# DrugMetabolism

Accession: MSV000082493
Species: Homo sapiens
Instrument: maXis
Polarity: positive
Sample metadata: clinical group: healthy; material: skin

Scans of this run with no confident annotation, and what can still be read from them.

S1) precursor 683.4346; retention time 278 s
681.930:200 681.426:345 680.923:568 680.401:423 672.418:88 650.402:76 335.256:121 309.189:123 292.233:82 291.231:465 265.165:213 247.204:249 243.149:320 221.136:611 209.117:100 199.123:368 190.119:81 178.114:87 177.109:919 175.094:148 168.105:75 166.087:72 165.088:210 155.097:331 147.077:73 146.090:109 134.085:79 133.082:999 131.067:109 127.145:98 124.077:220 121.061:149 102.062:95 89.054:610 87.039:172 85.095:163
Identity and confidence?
By mass alone: 146.090 C5H12N3O2+, 124.077 C7H10NO+.

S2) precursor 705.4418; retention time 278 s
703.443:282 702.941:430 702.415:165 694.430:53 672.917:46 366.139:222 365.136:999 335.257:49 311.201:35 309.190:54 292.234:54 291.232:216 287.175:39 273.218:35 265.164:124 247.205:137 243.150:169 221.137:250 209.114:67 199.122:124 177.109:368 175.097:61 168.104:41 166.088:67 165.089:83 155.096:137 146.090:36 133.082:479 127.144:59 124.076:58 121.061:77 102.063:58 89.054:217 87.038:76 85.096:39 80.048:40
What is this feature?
Ion formula probably C36H65O13+.

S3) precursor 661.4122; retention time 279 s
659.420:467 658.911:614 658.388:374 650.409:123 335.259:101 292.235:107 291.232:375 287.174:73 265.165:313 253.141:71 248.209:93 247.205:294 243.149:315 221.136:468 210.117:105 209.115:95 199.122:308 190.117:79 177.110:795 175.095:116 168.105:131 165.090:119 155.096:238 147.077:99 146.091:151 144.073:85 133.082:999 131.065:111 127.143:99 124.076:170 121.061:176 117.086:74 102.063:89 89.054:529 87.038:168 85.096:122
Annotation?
By mass alone: 124.076 C7H10NO+.

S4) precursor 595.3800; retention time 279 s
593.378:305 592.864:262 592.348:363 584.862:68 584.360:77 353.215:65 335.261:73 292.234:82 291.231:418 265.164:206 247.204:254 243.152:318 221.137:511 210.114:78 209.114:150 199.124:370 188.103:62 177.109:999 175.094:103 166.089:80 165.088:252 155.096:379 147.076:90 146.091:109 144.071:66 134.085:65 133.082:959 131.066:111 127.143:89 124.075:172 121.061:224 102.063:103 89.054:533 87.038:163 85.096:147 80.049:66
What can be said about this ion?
Ion formula probably C31H56NaO9+. A better scan would help confirm this.

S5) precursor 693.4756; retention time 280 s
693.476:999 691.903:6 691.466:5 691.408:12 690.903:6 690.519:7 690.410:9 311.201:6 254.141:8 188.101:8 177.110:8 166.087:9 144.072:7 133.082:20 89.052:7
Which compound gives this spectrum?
Ion formula probably C34H70NaO12+. A better scan would help confirm this.

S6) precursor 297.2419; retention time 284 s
297.240:107[C18H33O3+ precursor] 280.235:207 279.231:999[C18H31O2+ (loss of H2O)] 262.224:42 261.220:150[C18H29O+ (loss of 2 H2O)] 252.239:87 251.235:509[C17H31O+ (loss of CH2O2)] 243.211:65[C18H27+ (loss of 3 H2O)] 233.225:155[C17H29+ (loss of CH2O2 + H2O)] 219.206:26 184.139:123 183.136:753[C11H19O2+] 181.155:30 177.123:21 169.156:180 167.107:31 163.108:33 154.127:48 153.124:254 153.087:39 149.092:29 147.110:21 141.123:77 137.128:36 135.113:111 125.091:22 123.113:48 121.097:68 111.076:21 109.096:58 107.081:30 99.075:40 95.079:76 93.064:26 83.079:25 81.065:45
Which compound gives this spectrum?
C18H33O3+; most likely C18H32O3 as [M+H]+. No structure assigned. Confidence 0.86.

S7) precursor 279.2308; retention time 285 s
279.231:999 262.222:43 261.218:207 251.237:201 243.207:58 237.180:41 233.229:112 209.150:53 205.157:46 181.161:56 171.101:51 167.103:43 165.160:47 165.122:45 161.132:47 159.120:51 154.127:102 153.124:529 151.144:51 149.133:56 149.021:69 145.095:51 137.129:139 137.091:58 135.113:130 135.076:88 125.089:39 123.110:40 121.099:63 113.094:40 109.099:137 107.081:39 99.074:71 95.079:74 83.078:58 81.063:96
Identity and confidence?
Ion formula probably C18H31O2+.

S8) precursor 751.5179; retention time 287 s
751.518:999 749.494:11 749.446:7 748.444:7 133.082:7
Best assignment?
Ion formula probably C37H76NaO13+. This ion alone may not settle the call.

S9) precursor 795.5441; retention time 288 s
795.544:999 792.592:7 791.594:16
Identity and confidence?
Ion formula probably C39H80NaO14+. This ion alone may not settle the call.

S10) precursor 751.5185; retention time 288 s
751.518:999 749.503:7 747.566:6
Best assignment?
The ion is C37H76NaO13+. This ion alone may not settle the call.

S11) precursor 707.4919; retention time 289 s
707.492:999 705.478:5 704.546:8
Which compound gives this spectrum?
The ion is C35H72NaO12+. This ion alone may not settle the call.

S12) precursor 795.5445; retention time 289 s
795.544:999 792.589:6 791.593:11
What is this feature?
Ion formula probably C39H80NaO14+. This ion alone may not settle the call.

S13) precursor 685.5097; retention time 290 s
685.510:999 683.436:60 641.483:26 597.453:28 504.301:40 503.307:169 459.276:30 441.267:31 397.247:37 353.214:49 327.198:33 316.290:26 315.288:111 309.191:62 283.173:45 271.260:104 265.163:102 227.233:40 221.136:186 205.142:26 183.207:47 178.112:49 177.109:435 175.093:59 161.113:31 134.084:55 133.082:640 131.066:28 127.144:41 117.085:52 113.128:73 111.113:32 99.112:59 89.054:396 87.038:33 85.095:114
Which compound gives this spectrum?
Ion formula probably C35H73O12+.

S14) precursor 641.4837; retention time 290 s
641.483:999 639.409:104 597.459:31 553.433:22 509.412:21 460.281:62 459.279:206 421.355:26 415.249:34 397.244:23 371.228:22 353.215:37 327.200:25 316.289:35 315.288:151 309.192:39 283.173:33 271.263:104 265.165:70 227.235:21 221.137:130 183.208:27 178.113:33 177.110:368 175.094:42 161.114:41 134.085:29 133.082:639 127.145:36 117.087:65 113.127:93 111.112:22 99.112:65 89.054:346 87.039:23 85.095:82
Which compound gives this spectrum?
Ion formula probably C33H69O11+. A better scan would help confirm this.

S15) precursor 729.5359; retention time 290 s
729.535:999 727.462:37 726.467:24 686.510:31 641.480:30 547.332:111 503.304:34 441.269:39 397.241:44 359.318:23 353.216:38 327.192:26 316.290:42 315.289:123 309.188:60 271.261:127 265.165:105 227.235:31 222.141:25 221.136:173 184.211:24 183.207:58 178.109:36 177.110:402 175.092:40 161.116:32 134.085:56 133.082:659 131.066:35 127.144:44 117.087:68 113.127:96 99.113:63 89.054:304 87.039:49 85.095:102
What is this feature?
C37H77O13+; most likely C37H76O13 as [M+H]+. No structure assigned.

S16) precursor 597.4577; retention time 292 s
597.458:999[C31H65O10+ precursor] 553.431:46[C29H61O9+ (loss of C2H4O)] 509.400:24 416.259:42 415.254:249[C18H39O10+] 371.228:48[C16H35O9+] 359.314:21 353.216:26 327.201:36[C14H31O8+] 316.291:22 315.290:135[C19H39O3+] 309.193:34 283.176:33[C12H27O7+] 272.266:27 271.263:99[C17H35O2+] 265.164:70[C12H25O6+] 239.147:21 227.237:65[C15H31O+] 221.137:179[C10H21O5+] 183.209:46[C13H27+] 178.114:31 177.110:435[C8H17O4+] 175.093:27 161.114:20 134.086:37 133.082:653 131.066:23 127.145:50 125.129:22 117.086:39 113.128:82 111.112:24 99.112:61 89.054:257 87.038:24 85.096:77
Identity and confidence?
C31H65O10+; most likely C31H64O10 as [M+H]+. No structure assigned. Class: Organooxygen compounds. Confidence 0.85.
Chance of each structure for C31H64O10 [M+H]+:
CCCCCCCCCCCCCOCCOCCOCCOCCOCCOCCOCCOCCOCCO: 35%
CCCCCCCCCCC(C)COCCOCCOCCOCCOCCOCCOCCOCCOCCO: 4%
CC(C)CCCCCCCCCCOCCOCCOCCOCCOCCOCCOCCOCCOCCO: 4%
CCCCCCCC(CCCCC)OCCOCCOCCOCCOCCOCCOCCOCCOCCO: 3%
not listed: 54%
